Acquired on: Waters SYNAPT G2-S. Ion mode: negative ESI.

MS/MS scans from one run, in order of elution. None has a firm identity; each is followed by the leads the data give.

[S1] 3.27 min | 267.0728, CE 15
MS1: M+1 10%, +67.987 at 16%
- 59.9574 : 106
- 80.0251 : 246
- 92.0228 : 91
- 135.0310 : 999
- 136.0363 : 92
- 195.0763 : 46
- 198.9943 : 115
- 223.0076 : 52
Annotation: Likely Inosine, O=c1nc[nH]c2c1ncn2C1OC(CO)C(O)C1O (C10H12N4O5, [M-H]-). Estimated probability 0.82.
Chance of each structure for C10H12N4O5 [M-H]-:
  Inosine, O=c1nc[nH]c2c1ncn2C1OC(CO)C(O)C1O 0.82
  Allopurinol riboside, OCC1OC(n2ncc3c(O)ncnc32)C(O)C1O 0.07
  2-(hydroxymethyl)-5-(7H-purin-6-yloxy)oxolane-3,4-diol, OCC1OC(Oc2ncnc3nc[nH]c23)C(O)C1O 0.03
  something else 0.08

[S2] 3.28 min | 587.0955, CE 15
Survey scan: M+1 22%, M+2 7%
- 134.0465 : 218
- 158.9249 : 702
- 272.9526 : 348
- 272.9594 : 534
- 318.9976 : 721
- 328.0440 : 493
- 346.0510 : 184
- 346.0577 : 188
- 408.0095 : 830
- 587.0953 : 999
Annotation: Tentative composition C17H26N5O14P2-. The selected precursor is its M+1 isotope peak. Estimated probability 0.79.

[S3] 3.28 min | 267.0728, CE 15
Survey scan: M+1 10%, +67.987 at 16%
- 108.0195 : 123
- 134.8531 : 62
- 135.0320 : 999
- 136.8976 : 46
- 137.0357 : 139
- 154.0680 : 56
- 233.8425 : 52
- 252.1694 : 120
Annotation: Fragment formulas: 135.0320 C5H3N4O-, 108.0195 C4H2N3O-. [M-H]- of C10H12N4O5; a weak lead is Inosine, O=c1nc[nH]c2c1ncn2C1OC(CO)C(O)C1O or something close to it. Estimated probability 0.65.
Chance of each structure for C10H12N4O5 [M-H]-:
  Inosine, O=c1nc[nH]c2c1ncn2C1OC(CO)C(O)C1O 0.45
  Allopurinol riboside, OCC1OC(n2ncc3c(O)ncnc32)C(O)C1O 0.04
  something else 0.51

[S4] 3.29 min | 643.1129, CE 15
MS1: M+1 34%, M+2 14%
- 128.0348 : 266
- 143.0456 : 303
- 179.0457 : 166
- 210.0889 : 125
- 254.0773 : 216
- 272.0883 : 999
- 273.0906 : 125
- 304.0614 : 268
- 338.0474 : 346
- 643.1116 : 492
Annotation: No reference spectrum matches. No formula scored well.

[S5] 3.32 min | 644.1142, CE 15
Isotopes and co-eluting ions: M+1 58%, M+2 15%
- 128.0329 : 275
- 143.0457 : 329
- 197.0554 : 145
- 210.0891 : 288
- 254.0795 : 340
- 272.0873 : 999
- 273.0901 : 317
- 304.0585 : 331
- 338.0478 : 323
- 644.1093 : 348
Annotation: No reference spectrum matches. No formula scored well.

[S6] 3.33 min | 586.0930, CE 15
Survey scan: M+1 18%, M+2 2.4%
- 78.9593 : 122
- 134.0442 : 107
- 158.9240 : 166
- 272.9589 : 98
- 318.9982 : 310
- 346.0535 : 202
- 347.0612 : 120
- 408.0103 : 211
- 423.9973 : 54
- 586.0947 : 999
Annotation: Ion C17H26N5O14P2-, likely [M-H]- of C17H27N5O14P2; structure open. Class: Purine nucleotides. Estimated probability 0.79.
Chance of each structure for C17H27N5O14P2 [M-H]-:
  CCOC1OC(COP(=O)(O)OP(=O)(O)OCC2OC(n3cnc4c(N)ncnc43)C(O)C2O)C(O)C1O 0.20
  Nc1ncnc2c1ncn2C1OC(COP(=O)(O)OP(=O)(O)OC2CC(CO)C(O)C(O)C2O)C(O)C1O 0.13
  something else 0.67

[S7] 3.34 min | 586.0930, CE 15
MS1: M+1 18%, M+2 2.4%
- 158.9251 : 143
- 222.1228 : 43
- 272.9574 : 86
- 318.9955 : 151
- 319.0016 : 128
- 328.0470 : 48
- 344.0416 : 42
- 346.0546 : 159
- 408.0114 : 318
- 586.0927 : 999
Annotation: Ion C17H26N5O14P2-, likely [M-H]- of C17H27N5O14P2; structure open. Estimated probability 0.74.

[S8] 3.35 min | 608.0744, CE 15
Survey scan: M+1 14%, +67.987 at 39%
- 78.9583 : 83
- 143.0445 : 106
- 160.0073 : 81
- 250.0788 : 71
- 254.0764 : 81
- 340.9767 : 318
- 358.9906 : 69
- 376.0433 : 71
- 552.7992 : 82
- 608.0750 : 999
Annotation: Tentative composition C17H25N5NaO14P2-. Another ion of the same compound would help confirm this. Estimated probability 0.79.

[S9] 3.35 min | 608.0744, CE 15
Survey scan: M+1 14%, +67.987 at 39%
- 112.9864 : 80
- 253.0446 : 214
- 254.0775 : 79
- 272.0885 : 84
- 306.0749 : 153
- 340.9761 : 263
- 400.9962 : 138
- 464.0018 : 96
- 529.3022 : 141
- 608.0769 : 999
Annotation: Tentative composition C17H25N5NaO14P2-. Another ion of the same compound would help confirm this. Estimated probability 0.79.

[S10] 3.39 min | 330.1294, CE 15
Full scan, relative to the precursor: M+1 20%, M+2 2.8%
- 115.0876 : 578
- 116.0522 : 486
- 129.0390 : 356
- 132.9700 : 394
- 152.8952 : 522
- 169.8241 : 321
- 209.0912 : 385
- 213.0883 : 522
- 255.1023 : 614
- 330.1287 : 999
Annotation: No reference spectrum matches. No formula scored well.

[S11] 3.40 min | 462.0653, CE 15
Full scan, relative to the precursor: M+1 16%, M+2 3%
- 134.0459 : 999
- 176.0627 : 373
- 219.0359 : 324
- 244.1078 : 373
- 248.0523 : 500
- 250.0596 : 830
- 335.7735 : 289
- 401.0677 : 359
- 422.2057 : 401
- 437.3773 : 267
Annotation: Likely N(6)-(1,2-dicarboxyethyl)-AMP, O=C(O)CC(Nc1ncnc2c1ncn2C1OC(COP(=O)(O)O)C(O)C1O)C(=O)O (C14H18N5O11P, [M-H]-).

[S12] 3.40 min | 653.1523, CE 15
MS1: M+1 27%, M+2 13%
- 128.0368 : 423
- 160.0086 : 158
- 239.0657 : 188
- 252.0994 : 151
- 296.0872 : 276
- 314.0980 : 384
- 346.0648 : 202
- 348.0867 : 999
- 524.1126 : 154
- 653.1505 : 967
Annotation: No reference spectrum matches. No formula scored well. Neutral losses: C5H7NO3 to 524.1126.

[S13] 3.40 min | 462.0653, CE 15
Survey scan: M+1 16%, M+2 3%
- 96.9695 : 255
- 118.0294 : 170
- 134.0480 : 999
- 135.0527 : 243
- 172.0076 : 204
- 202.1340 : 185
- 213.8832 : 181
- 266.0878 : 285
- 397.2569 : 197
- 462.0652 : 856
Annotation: Fragment formulas: 202.1340 C12H16N3-, 96.9695 H2O4P-. Likely N(6)-(1,2-dicarboxyethyl)-AMP, O=C(O)CC(Nc1ncnc2c1ncn2C1OC(COP(=O)(O)O)C(O)C1O)C(=O)O (C14H18N5O11P, [M-H]-). Estimated probability 0.80.
Chance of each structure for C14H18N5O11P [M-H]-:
  N(6)-(1,2-dicarboxyethyl)-AMP, O=C(O)CC(Nc1ncnc2c1ncn2C1OC(COP(=O)(O)O)C(O)C1O)C(=O)O 0.80
  something else 0.20

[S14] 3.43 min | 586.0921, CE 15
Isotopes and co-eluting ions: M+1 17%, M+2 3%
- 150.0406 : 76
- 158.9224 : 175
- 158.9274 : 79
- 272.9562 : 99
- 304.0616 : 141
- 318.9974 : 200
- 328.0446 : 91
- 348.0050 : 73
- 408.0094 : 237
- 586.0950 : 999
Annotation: Tentative composition C17H26N5O14P2-. Estimated probability 0.57.
Chance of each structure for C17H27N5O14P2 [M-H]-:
  CC1CC(OP(=O)(O)OP(=O)(O)OCC2OC(n3cnc4c(=O)[nH]c(N)nc43)C(O)C2O)C(O)C(O)C1O 0.13
  CCOC1OC(COP(=O)(O)OP(=O)(O)OCC2OC(n3cnc4c(N)ncnc43)C(O)C2O)C(O)C1O 0.08
  Nc1ncnc2c1ncn2C1OC(COP(=O)(O)OP(=O)(O)OC2CC(CO)C(O)C(O)C2O)C(O)C1O 0.08
  Nc1ncnc2c1ncn2C1OC(COP(=O)(O)CP(=O)(O)OC2OC(CO)C(O)C(O)C2O)C(O)C1O 0.04
  something else 0.67

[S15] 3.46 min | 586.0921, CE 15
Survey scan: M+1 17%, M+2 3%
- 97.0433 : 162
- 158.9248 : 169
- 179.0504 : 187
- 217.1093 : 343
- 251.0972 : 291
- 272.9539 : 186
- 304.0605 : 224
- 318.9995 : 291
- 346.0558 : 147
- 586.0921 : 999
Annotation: Tentative composition C17H26N5O14P2-. A better scan would help confirm this. Estimated probability 0.79.

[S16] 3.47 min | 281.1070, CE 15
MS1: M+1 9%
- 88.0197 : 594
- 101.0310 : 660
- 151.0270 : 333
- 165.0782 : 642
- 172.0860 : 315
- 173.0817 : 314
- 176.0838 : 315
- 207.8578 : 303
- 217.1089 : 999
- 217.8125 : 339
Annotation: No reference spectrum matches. Ranked ion formulas (unconfirmed): C12H17N4O2S- 0.20.

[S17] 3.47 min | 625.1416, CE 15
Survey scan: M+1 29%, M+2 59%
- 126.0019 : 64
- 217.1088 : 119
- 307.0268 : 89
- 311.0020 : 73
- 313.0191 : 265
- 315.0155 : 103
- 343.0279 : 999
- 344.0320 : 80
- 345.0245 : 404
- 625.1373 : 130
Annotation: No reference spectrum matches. Ranked ion formulas (unconfirmed): C27H30ClN2O13- 0.16.

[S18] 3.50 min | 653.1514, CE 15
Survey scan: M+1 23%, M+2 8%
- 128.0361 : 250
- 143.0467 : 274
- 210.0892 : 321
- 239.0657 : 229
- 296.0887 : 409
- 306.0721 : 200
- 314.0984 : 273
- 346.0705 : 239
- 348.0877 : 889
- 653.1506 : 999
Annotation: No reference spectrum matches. No formula scored well.

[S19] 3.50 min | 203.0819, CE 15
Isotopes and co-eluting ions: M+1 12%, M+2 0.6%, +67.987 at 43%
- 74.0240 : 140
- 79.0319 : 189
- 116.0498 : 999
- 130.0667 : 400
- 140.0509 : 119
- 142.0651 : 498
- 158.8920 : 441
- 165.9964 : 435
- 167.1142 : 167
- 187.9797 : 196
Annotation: Peaks explained: 140.0509 C10H6N-, 130.0667 C9H8N-, 116.0498 C8H6N-, 74.0240 C2H4NO2-. [M-H]- of C11H12N2O2; a weak lead is Tryptophan, NC(Cc1c[nH]c2ccccc12)C(=O)O or something close to it.

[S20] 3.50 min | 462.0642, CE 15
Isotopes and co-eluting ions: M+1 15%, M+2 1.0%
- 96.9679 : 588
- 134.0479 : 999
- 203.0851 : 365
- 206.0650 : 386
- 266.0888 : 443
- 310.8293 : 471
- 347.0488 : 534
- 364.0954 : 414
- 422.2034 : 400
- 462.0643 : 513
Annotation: Tentatively N(6)-(1,2-dicarboxyethyl)-AMP, O=C(O)CC(Nc1ncnc2c1ncn2C1OC(COP(=O)(O)O)C(O)C1O)C(=O)O (C14H18N5O11P, [M-H]-).

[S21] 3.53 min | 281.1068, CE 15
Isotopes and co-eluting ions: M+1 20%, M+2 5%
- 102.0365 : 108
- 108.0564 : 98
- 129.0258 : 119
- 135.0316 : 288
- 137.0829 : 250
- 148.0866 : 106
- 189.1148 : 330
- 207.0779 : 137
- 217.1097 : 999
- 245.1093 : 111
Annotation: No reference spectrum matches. Ranked ion formulas (unconfirmed): C12H17N4O2S- 0.39.

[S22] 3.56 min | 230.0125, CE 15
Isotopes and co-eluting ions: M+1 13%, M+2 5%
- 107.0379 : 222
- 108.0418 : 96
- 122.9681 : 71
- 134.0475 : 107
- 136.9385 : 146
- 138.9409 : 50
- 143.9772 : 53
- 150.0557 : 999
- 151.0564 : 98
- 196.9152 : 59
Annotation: [M-H]- of C8H9NO5S; a weak lead is Paracetamol sulfate, CC(=O)Nc1ccc(OS(=O)(=O)O)cc1 or something close to it. A better scan would help confirm this. Estimated probability 0.57.
Chance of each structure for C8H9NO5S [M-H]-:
  Paracetamol sulfate, CC(=O)Nc1ccc(OS(=O)(=O)O)cc1 0.36
  something else 0.64

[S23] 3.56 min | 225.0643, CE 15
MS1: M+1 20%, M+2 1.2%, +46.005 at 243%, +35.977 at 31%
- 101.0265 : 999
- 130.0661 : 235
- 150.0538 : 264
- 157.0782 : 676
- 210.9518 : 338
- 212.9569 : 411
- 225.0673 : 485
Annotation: Ion C11H10N2NaO2-, likely [M+Na-2H]- of C11H12N2O2; structure open. Another ion of the same compound would help confirm this. Estimated probability 0.86.

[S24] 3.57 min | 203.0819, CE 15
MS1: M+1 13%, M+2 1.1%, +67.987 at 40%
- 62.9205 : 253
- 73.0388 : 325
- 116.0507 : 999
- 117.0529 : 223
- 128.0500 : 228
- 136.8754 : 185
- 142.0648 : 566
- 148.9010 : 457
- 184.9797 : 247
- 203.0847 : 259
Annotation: Ion C11H11N2O2-, likely [M-H]- of C11H12N2O2; structure open. Much of the strong signal is not assigned to this ion.

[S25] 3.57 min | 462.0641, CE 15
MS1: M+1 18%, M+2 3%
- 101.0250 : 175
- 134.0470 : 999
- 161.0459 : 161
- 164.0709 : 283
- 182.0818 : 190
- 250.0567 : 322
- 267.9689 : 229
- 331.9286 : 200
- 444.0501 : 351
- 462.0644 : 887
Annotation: Main product ions: 161.0459 C6H9O5-, 101.0250 C4H5O3-. Tentatively N(6)-(1,2-dicarboxyethyl)-AMP, O=C(O)CC(Nc1ncnc2c1ncn2C1OC(COP(=O)(O)O)C(O)C1O)C(=O)O (C14H18N5O11P, [M-H]-).

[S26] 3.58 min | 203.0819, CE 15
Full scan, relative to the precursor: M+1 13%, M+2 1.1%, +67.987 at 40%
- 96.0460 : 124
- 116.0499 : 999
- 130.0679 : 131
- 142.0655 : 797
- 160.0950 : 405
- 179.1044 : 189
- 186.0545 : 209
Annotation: [M-H]- of C11H12N2O2; a weak lead is Tryptophan, NC(Cc1c[nH]c2ccccc12)C(=O)O or something close to it. Estimated probability 0.58.
Chance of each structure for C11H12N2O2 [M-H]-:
  Tryptophan, NC(Cc1c[nH]c2ccccc12)C(=O)O 0.42
  something else 0.58

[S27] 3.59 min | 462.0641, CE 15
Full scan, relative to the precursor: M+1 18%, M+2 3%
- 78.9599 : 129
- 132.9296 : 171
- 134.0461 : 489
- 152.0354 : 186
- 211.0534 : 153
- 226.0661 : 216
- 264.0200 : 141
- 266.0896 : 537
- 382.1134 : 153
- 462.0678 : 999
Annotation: Likely N(6)-(1,2-dicarboxyethyl)-AMP, O=C(O)CC(Nc1ncnc2c1ncn2C1OC(COP(=O)(O)O)C(O)C1O)C(=O)O (C14H18N5O11P, [M-H]-). Estimated probability 0.78.
Chance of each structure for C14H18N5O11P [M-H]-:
  N(6)-(1,2-dicarboxyethyl)-AMP, O=C(O)CC(Nc1ncnc2c1ncn2C1OC(COP(=O)(O)O)C(O)C1O)C(=O)O 0.78
  something else 0.22

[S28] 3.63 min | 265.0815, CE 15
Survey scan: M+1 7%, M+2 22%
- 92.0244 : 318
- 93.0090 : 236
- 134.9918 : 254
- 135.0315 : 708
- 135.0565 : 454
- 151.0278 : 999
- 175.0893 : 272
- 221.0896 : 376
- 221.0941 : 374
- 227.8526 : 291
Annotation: [M-H]- of C12H14N2O5; a weak lead is Aminobenzoyl-glutamate, Nc1ccc(C(=O)NC(CCC(=O)O)C(=O)O)cc1 or something close to it.

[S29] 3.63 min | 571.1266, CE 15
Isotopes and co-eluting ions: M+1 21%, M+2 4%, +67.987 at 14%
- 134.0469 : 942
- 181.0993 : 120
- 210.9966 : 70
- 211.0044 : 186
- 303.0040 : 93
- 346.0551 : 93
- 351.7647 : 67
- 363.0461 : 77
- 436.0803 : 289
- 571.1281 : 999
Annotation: Tentative composition C19H24N8O11P-. Estimated probability 0.57.
Chance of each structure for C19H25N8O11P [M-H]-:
  CpA, Nc1ccn(C2OC(CO)C(OP(=O)(O)OCC3OC(n4cnc5c(N)ncnc54)C(O)C3O)C2O)c(=O)n1 0.21
  Nc1ccn(C2OC(COP(=O)(O)OC3C(CO)OC(n4cnc5c(N)ncnc54)C3O)C(O)C2O)c(=O)n1 0.14
  Nc1ccn(C2OC(COP(=O)(O)OC3C(O)C(CO)OC3n3cnc4c(N)ncnc43)C(O)C2O)c(=O)n1 0.06
  Nc1ccn(C2OC(COP(=O)(O)C3(O)C(CO)OC(n4cnc5c(N)ncnc54)C3O)C(O)C2O)c(=O)n1 0.05
  Nc1ccn(C2OC(CO)C(O)C2OP(=O)(O)OCC2OC(n3cnc4c(N)ncnc43)C(O)C2O)c(=O)n1 0.03
  something else 0.51

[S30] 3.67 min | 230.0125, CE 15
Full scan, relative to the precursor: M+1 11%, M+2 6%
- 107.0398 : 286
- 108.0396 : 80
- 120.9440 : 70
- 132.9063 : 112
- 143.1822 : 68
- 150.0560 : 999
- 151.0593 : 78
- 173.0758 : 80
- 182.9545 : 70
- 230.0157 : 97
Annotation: [M-H]- of C8H9NO5S; a weak lead is Paracetamol sulfate, CC(=O)Nc1ccc(OS(=O)(=O)O)cc1 or something close to it. A better scan would help confirm this. Estimated probability 0.52.
Chance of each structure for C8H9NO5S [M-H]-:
  Paracetamol sulfate, CC(=O)Nc1ccc(OS(=O)(=O)O)cc1 0.36
  something else 0.64
